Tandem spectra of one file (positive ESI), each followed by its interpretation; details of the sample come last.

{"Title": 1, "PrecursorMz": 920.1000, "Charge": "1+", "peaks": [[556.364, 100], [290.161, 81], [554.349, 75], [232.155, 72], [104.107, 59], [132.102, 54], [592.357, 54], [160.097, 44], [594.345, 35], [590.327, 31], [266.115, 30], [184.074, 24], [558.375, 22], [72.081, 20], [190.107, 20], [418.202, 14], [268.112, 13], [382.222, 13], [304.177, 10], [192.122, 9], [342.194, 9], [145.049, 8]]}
Fragments with one fitting formula: 145.049 C6H9O4+, 132.102 C6H14NO2+, 104.107 C5H14NO+, 72.081 C4H10N+. RT = 18.6 min

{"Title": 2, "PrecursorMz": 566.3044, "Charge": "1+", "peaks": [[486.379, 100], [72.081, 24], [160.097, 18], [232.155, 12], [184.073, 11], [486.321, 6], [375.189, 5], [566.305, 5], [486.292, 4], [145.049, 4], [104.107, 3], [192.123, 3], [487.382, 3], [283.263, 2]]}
Fragments with one fitting formula: 160.097 C7H14NO3+, 72.081 C4H10N+. RT = 18.7 min

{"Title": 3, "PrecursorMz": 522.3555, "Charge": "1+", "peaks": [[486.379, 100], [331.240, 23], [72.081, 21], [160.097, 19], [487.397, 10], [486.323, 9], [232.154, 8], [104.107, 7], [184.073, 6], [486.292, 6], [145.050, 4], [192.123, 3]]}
Ion formula C26H53NO7P+; adduct and structure open. This scan alone may not settle the call. Much of the strong signal is not assigned to this ion. RT = 18.7 min

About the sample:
Source given for the study: environmental samples
MS platform: Q Exactive
Preparation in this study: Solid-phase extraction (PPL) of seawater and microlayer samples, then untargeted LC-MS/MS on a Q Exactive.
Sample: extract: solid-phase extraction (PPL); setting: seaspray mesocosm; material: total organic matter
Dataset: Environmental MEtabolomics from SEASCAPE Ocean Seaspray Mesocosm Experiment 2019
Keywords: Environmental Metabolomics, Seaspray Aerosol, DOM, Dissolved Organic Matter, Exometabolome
